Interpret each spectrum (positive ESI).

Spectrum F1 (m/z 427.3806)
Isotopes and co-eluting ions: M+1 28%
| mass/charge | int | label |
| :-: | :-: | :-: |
| 165.0917 | 999 | C10H13O2+ |
| 163.1123 | 188 | C11H15O+ |
| 191.1075 | 148 |  |
| 205.1232 | 138 |  |
| 149.0965 | 117 | C10H13O+ |
| 177.0914 | 115 |  |
| 166.0949 | 104 |  |
| 185.1182 | 102 | C10H17O3+ |
| 175.1123 | 75 | C12H15O+ |
| 139.1122 | 72 | C9H15O+ |
| 219.1394 | 70 |  |
| 121.1017 | 54 | C9H13+ |
| 201.1286 | 43 |  |
| 137.0967 | 40 | C9H13O+ |
| 187.1123 | 39 |  |
| 151.0759 | 33 |  |
| 189.1284 | 30 |  |
| 233.1554 | 29 |  |
Call: Tentative composition C26H51O4+. Eluted at 526 s.

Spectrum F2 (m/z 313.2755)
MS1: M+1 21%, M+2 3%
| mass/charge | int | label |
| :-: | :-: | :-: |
| 98.9843 | 999 |  |
| 95.0856 | 988 | C7H11+ |
| 71.0861 | 454 | C5H11+ |
| 109.1007 | 453 | C8H13+ |
| 109.0291 | 346 |  |
| 313.2770 | 333 | precursor |
| 85.1010 | 307 | C6H13+ |
| 213.0442 | 237 |  |
| 81.0696 | 220 | C6H9+ |
| 75.0444 | 201 | C3H7O2+ |
| 83.0864 | 187 | C6H11+ |
| 91.0590 | 177 |  |
| 121.1025 | 172 | C9H13+ |
| 131.0857 | 160 | C10H11+ |
| 207.0038 | 149 |  |
| 106.0734 | 143 |  |
| 123.1175 | 142 | C9H15+ |
| 101.0603 | 120 | C5H9O2+ |
Call: Composition C19H37O3+; not identified further. Eluted at 546 s.

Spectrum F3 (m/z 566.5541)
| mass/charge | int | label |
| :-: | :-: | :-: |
| 566.5541 | 999 | precursor |
| 425.4013 | 992 | C27H53O3+ |
| 326.2707 | 789 | C19H36NO3+ |
| 426.4047 | 339 |  |
| 340.3233 | 196 | C21H42NO2+ |
| 344.2812 | 193 |  |
| 327.2735 | 161 |  |
| 233.2275 | 135 | C17H29+ |
| 298.2750 | 100 | C18H36NO2+ |
| 280.2664 | 97 | C18H34NO+ |
| 548.5436 | 87 | C36H70NO2+ |
| 394.4049 | 77 | C26H52NO+ |
| 251.2385 | 71 | C17H31O+ |
| 135.1170 | 65 | C10H15+ |
| 155.0100 | 63 |  |
| 427.4096 | 63 |  |
| 109.1015 | 54 | C8H13+ |
| 149.1338 | 52 | C11H17+ |
Call: Tentative composition C36H72NO3+. The spectrum may be mixed. Eluted at 537 s.

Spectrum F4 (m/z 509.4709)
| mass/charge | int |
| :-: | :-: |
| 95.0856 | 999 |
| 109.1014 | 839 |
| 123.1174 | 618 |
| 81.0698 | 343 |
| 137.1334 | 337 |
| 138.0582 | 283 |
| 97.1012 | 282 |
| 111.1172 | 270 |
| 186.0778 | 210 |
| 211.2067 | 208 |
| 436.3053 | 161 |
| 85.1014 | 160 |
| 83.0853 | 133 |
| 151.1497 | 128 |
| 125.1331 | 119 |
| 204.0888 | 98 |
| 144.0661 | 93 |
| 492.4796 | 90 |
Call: By mass alone: 151.1497 C11H19+, 144.0661 C6H10NO3+, 137.1334 C10H17+, 125.1331 C9H17+, 123.1174 C9H15+, 111.1172 C8H15+, 109.1014 C8H13+, 97.1012 C7H13+, 95.0856 C7H11+, 85.1014 C6H13+, 83.0853 C6H11+, 81.0698 C6H9+. Tentative formulas, best first: C31H61N2O3+, score 0.40. The spectrum may be mixed. Eluted at 553 s.

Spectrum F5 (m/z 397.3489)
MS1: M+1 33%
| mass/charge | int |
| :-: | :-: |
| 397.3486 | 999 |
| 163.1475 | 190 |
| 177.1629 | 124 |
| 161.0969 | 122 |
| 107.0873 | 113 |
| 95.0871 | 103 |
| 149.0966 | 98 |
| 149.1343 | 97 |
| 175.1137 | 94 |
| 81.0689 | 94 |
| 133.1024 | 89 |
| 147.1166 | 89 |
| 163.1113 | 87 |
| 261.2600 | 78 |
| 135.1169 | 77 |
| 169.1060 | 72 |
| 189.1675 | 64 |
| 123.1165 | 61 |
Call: Tentative composition C28H45O+. This spectrum alone may not be enough to confirm it. Eluted at 546 s.

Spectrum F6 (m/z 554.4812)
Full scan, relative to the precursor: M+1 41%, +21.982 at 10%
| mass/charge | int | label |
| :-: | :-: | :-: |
| 312.2553 | 999 | C18H34NO3+ |
| 327.3102 | 310 |  |
| 535.5317 | 263 |  |
| 237.2226 | 249 | C16H29O+ |
| 330.2658 | 237 | C18H36NO4+ |
| 313.2581 | 220 |  |
| 219.2121 | 211 | C16H27+ |
| 326.3067 | 174 | C20H40NO2+ |
| 135.1173 | 125 | C10H15+ |
| 309.3004 | 108 |  |
| 121.1019 | 92 | C9H13+ |
| 536.5340 | 88 |  |
| 308.2961 | 79 | C20H38NO+ |
| 341.3256 | 72 |  |
| 326.2711 | 64 | C19H36NO3+ |
| 149.1329 | 62 | C11H17+ |
| 95.0856 | 61 | C7H11+ |
| 266.2501 | 60 | C17H32NO+ |
Call: [M+H]+ of C33H63NO5; a weak lead is CC(C)CCCCCCCCCCCC(=O)OC(CCCCCCCCCCC(C)C)CC(=O)NCC(=O)O or something close to it. Likely class: Carboxylic acids and derivatives. Eluted at 528 s.
Structure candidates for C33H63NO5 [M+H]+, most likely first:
  CC(C)CCCCCCCCCCCC(=O)OC(CCCCCCCCCCC(C)C)CC(=O)NCC(=O)O (10%)
  Topostin B-553, CCCCCCCCCCCCCC(CC(=O)NCC(=O)O)OC(=O)CCCCCCCCCCCC(C)C (8%)
  not listed (82%)

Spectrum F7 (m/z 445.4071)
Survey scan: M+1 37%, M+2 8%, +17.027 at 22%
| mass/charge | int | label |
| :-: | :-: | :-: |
| 137.0602 | 999 | C8H9O2+ |
| 385.3482 | 237 | C27H45O+ |
| 109.0654 | 102 | C7H9O+ |
| 138.0638 | 93 |  |
| 386.3520 | 89 |  |
| 97.0648 | 54 | C6H9O+ |
| 367.3383 | 38 |  |
| 445.4050 | 35 | precursor |
| 165.0913 | 30 |  |
Call: Tentative composition C30H53O2+. Eluted at 541 s.

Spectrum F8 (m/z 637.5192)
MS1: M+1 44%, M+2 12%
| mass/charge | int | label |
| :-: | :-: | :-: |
| 145.0612 | 999 | C5H9N2O3+ |
| 395.2930 | 975 | C22H39N2O4+ |
| 413.3033 | 868 | C22H41N2O5+ |
| 495.4435 | 558 | C31H59O4+ |
| 637.5187 | 422 | precursor |
| 496.4471 | 372 |  |
| 294.2442 | 289 | C18H32NO2+ |
| 381.2774 | 288 | C21H37N2O4+ |
| 396.2960 | 276 |  |
| 399.2882 | 248 | C21H39N2O5+ |
| 623.5031 | 245 | C36H67N2O6+ |
| 414.3065 | 217 |  |
| 237.2233 | 152 | C16H29O+ |
| 266.2511 | 143 |  |
| 116.0351 | 115 | C4H6NO3+ |
| 312.2538 | 101 | C18H34NO3+ |
| 497.4505 | 100 |  |
| 184.0739 | 93 |  |
Call: [M+H-H2O]+ of C37H70N2O7; a weak lead is CC(C)CCCCCCCCCCCC(=O)OC(CCCCCCCCCCCC(C)C)CC(=O)NCC(=O)NC(CO)C(=O)O or something close to it. Eluted at 533 s.
Structure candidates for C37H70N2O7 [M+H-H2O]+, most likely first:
  CC(C)CCCCCCCCCCCC(=O)OC(CCCCCCCCCCCC(C)C)CC(=O)NCC(=O)NC(CO)C(=O)O (32%)
  not listed (68%)

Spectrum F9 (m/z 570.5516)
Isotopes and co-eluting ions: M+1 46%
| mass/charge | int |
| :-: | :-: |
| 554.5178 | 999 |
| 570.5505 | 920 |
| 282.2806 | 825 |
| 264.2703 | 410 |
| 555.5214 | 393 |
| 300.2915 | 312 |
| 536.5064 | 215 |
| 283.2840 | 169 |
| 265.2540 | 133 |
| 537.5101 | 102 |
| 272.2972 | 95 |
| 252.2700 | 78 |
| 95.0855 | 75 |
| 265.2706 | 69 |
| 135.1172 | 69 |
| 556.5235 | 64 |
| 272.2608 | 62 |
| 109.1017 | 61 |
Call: Tentative formulas, best first: C35H72NO4+, score 0.56. If C35H72NO4+: fragment formulas: 554.5178 C34H68NO4+, 536.5064 C34H66NO3+, 300.2915 C18H38NO2+, 282.2806 C18H36NO+, 272.2972 C17H38NO+, 272.2608 C16H34NO2+, 265.2540 C18H33O+, 264.2703 C18H34N+, 252.2700 C17H34N+, 135.1172 C10H15+, 109.1017 C8H13+, 95.0855 C7H11+. Eluted at 554 s.

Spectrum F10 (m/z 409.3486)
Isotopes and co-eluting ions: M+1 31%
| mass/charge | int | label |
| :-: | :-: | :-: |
| 409.3480 | 999 | precursor |
| 109.0650 | 586 | C7H9O+ |
| 97.0651 | 493 | C6H9O+ |
| 133.1015 | 357 | C10H13+ |
| 322.3140 | 345 |  |
| 147.1171 | 265 | C11H15+ |
| 189.1663 | 263 |  |
| 83.0850 | 258 | C6H11+ |
| 215.1852 | 243 |  |
| 159.1205 | 234 |  |
| 123.0805 | 220 | C8H11O+ |
| 109.1020 | 218 | C8H13+ |
| 175.1487 | 206 | C13H19+ |
| 105.0710 | 195 | C8H9+ |
| 121.1017 | 189 | C9H13+ |
| 107.0865 | 189 | C8H11+ |
| 173.1342 | 174 | C13H17+ |
| 187.1477 | 174 | C14H19+ |
Call: Tentative composition C29H45O+. Eluted at 546 s.

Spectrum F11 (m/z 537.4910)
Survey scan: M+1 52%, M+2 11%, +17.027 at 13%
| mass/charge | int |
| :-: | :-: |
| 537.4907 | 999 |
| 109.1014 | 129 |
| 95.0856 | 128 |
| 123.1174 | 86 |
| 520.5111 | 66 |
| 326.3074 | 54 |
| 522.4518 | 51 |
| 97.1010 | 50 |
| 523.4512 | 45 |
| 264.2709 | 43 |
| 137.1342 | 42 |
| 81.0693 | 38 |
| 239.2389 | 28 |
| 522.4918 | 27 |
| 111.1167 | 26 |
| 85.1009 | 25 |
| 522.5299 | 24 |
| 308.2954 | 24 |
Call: Tentative composition C34H65O4+. Eluted at 540 s.

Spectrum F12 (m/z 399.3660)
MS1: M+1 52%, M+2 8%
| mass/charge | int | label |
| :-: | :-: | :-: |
| 109.0651 | 999 | C7H9O+ |
| 399.3647 | 751 | precursor |
| 97.0650 | 669 | C6H9O+ |
| 381.3558 | 351 |  |
| 123.0810 | 204 | C8H11O+ |
| 159.1175 | 183 | C12H15+ |
| 241.1973 | 150 | C18H25+ |
| 255.2141 | 142 |  |
| 133.1017 | 135 | C10H13+ |
| 173.1333 | 131 | C13H17+ |
| 147.1175 | 127 | C11H15+ |
| 110.0688 | 103 |  |
| 145.1034 | 100 |  |
| 161.1326 | 97 | C12H17+ |
| 382.3587 | 96 |  |
| 213.1661 | 95 |  |
| 201.1647 | 94 | C15H21+ |
| 121.1020 | 92 | C9H13+ |
Call: Tentatively campest-4-en-3-one, CC(C)C(C)CCC(C)C1CCC2C3CCC4=CC(=O)CCC4(C)C3CCC12C (C28H46O, [M+H]+). Likely class: Steroids and steroid derivatives. Eluted at 553 s.
Structure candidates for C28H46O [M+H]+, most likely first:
  campest-4-en-3-one, CC(C)C(C)CCC(C)C1CCC2C3CCC4=CC(=O)CCC4(C)C3CCC12C (67%)
  CCC(C)CCCC(C)C1CCC2C3CCC4=CC(=O)CCC4(C)C3CCC12C (3%)
  not listed (30%)

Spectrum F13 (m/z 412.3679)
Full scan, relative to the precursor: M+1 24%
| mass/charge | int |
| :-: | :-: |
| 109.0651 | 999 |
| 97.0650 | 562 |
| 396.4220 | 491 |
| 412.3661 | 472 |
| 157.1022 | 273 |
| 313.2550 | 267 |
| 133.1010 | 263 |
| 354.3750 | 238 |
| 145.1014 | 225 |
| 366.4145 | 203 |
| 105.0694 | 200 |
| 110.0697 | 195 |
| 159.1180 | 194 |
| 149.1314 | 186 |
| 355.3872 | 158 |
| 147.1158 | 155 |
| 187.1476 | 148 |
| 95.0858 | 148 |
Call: Ion C29H47O+, likely [M+H]+ of C29H46O; structure open. Likely class: Steroids and steroid derivatives. The selected precursor is its M+1 isotope peak. Eluted at 546 s.

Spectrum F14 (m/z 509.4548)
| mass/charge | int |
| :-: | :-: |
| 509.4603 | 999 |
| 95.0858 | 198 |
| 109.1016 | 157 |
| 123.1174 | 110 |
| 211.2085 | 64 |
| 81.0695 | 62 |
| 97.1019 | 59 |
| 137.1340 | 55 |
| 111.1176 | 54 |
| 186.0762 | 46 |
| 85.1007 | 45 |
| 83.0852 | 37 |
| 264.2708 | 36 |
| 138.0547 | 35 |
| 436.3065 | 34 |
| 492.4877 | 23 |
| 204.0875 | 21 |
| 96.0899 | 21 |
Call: By mass alone: 137.1340 C10H17+, 123.1174 C9H15+, 111.1176 C8H15+, 109.1016 C8H13+, 97.1019 C7H13+, 95.0858 C7H11+, 85.1007 C6H13+, 83.0852 C6H11+, 81.0695 C6H9+. The spectrum may be mixed. Eluted at 554 s.

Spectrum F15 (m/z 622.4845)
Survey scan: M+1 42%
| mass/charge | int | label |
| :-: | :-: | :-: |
| 184.0739 | 999 | C5H15NO4P+ |
| 622.4852 | 398 | precursor |
| 104.1072 | 325 | C5H14NO+ |
| 604.4731 | 244 | C33H67NO6P+ |
| 605.4762 | 89 |  |
| 185.0764 | 58 |  |
| 450.4703 | 52 | C30H60NO+ |
| 606.4768 | 22 |  |
| 124.9999 | 22 |  |
| 105.1103 | 21 |  |
Call: Probably PC O-25:0, C33H68NO7P, as [M+H]+. Eluted at 548 s.

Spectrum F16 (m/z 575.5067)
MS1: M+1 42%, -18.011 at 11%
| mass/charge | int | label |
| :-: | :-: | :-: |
| 177.0551 | 999 | C10H9O3+ |
| 575.5069 | 988 | precursor |
| 145.0286 | 244 | C9H5O2+ |
| 178.0584 | 126 |  |
| 95.0859 | 83 | C7H11+ |
| 109.1018 | 81 | C8H13+ |
| 81.0703 | 63 | C6H9+ |
| 557.4951 | 57 | C37H65O3+ |
| 123.1174 | 54 | C9H15+ |
| 121.1016 | 48 | C9H13+ |
| 135.1179 | 42 | C10H15+ |
| 161.1330 | 40 | C12H17+ |
| 117.0334 | 40 |  |
| 175.1492 | 38 |  |
| 558.5016 | 36 |  |
| 149.1334 | 35 |  |
| 263.2408 | 34 |  |
| 133.1014 | 34 |  |
Call: Tentative composition C37H67O4+. Eluted at 540 s.

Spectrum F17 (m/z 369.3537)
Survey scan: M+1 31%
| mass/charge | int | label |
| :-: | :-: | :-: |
| 147.1177 | 999 | C11H15+ |
| 161.1347 | 822 |  |
| 135.1171 | 560 | C10H15+ |
| 369.3535 | 556 | precursor |
| 149.1326 | 491 | C11H17+ |
| 175.1489 | 420 | C13H19+ |
| 105.0701 | 400 | C8H9+ |
| 95.0856 | 398 | C7H11+ |
| 119.0861 | 373 | C9H11+ |
| 133.1017 | 351 | C10H13+ |
| 215.1802 | 323 | C16H23+ |
| 109.1017 | 292 | C8H13+ |
| 189.1648 | 270 | C14H21+ |
| 107.0863 | 267 | C8H11+ |
| 121.1009 | 250 | C9H13+ |
| 163.1500 | 208 |  |
| 91.0540 | 202 | C7H7+ |
| 203.1801 | 193 | C15H23+ |
Call: [M+H-2H2O]+ of C27H48O2; a weak lead is 5beta-cholestane-3alpha,7alpha-diol, CC(C)CCCC(C)C1CCC2C3C(O)CC4CC(O)CCC4(C)C3CCC12C or something close to it. Likely class: Steroids and steroid derivatives. Eluted at 558 s.
Structure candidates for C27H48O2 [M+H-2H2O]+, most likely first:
  5-beta-cholestan-3-beta,6-beta-diol, CC(C)CCCC(C)C1CCC2C3CC(O)C4CC(O)CCC4(C)C3CCC12C (13%)
  CC(C)CCCC(C)C1CCC2C3CCC4CC(O)CC(O)C4(C)C3CCC12C (6%)
  5beta-cholestane-3alpha,7alpha-diol, CC(C)CCCC(C)C1CCC2C3C(O)CC4CC(O)CCC4(C)C3CCC12C (5%)
  5alpha-Hydroxycholesterol, CC(C)CCCC(C)C1CCC2C3CCC4(O)CC(O)CCC4(C)C3CCC12C (5%)
  not listed (71%)

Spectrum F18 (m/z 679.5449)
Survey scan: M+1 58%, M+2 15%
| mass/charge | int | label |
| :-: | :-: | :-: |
| 538.5252 | 999 |  |
| 539.5274 | 740 |  |
| 540.5296 | 190 |  |
| 326.3072 | 124 | C20H40NO2+ |
| 538.5881 | 44 |  |
| 520.5125 | 39 |  |
| 538.6178 | 33 |  |
| 327.3098 | 27 |  |
| 541.5334 | 25 |  |
| 308.2967 | 21 |  |
Call: A weak lead: PE-Cer 34:0;O3, C36H75N2O7P, [M+H]+. Eluted at 558 s.

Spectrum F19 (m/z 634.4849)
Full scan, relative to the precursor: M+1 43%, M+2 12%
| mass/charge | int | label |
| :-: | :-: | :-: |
| 184.0741 | 999 | C5H15NO4P+ |
| 495.4441 | 526 | C31H59O4+ |
| 395.2928 | 450 | C20H44O5P+ |
| 634.4846 | 436 | precursor |
| 413.3038 | 355 | C20H46O6P+ |
| 145.0612 | 332 |  |
| 104.1074 | 291 | C5H14NO+ |
| 616.4739 | 274 | C34H67NO6P+ |
| 496.4465 | 207 |  |
| 617.4775 | 101 |  |
| 396.2951 | 77 |  |
| 414.3071 | 75 |  |
| 185.0772 | 67 |  |
| 497.4494 | 32 |  |
| 187.0711 | 31 |  |
| 116.0344 | 25 |  |
| 618.4826 | 24 |  |
| 619.5124 | 22 |  |
Call: A weak lead: LPC 26:1, C34H68NO7P, [M+H]+. Eluted at 533 s.

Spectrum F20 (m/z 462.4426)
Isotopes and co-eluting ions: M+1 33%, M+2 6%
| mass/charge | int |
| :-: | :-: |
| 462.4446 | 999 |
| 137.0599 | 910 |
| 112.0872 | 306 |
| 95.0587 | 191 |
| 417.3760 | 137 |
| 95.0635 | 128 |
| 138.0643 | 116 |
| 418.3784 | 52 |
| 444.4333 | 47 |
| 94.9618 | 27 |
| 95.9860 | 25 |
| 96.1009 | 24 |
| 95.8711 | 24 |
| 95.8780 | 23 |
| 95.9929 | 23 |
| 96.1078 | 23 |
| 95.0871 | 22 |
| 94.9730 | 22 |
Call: Tentative formulas, best first: C29H56N3O+, score 0.25. Eluted at 555 s.

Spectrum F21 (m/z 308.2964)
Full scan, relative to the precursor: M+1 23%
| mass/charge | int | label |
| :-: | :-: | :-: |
| 308.2965 | 999 | precursor |
| 98.0605 | 69 | C5H8NO+ |
| 79.0541 | 50 | C6H7+ |
| 135.1182 | 45 | C10H15+ |
| 107.0863 | 37 | C8H11+ |
| 91.0536 | 34 | C7H7+ |
| 95.0864 | 33 | C7H11+ |
| 131.0858 | 28 | C10H11+ |
| 93.0692 | 22 | C7H9+ |
| 109.1014 | 19 | C8H13+ |
| 121.1012 | 19 | C9H13+ |
| 138.1304 | 18 |  |
| 268.9916 | 18 |  |
| 112.0433 | 16 |  |
| 178.1070 | 16 |  |
| 83.0849 | 16 | C6H11+ |
| 85.0641 | 15 | C5H9O+ |
| 157.1500 | 15 |  |
Call: Tentative composition C20H38NO+. Eluted at 546 s.

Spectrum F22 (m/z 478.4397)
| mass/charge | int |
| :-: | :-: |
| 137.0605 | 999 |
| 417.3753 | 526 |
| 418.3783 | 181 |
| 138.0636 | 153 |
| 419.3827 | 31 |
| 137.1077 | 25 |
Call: Tentative formulas, best first: C29H56N3O2+, score 0.63. If right, neutral C29H55N3O2, [M+H]+. If C29H56N3O2+: fragments: 417.3753 C28H49O2+, 137.0605 C8H9O2+. The spectrum may be mixed. Eluted at 529 s.

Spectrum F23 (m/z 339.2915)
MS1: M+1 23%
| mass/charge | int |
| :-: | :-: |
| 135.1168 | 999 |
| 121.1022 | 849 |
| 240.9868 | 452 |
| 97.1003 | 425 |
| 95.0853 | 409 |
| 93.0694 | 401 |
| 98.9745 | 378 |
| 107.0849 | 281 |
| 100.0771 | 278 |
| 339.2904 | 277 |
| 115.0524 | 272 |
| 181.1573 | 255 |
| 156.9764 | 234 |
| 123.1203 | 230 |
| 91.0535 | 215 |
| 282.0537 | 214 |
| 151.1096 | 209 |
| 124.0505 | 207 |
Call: Composition C21H39O3+; not identified further. Eluted at 546 s.

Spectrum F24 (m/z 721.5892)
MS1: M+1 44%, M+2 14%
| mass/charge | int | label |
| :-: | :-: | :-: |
| 184.0744 | 999 | C5H15NO4P+ |
| 583.4760 | 104 |  |
| 185.0772 | 75 |  |
| 299.2597 | 67 | C18H35O3+ |
| 721.5867 | 53 | precursor |
| 584.4798 | 40 |  |
Call: Ion C39H82N2O7P+, likely [M+H]+ of C39H81N2O7P; structure open. Eluted at 551 s.

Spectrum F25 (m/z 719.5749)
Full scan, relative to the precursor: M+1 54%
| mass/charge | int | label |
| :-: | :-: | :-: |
| 184.0749 | 999 | C5H15NO4P+ |
| 568.5484 | 119 |  |
| 185.0773 | 104 |  |
| 719.5740 | 95 | precursor |
| 538.5229 | 53 | C34H68NO3+ |
| 569.5526 | 47 |  |
| 539.5262 | 29 |  |
| 556.5338 | 29 |  |
| 184.1290 | 28 |  |
| 125.0004 | 23 |  |
| 557.5368 | 21 |  |
Call: Ion C39H80N2O7P+, likely [M+H]+ of C39H79N2O7P; structure open. Eluted at 558 s.
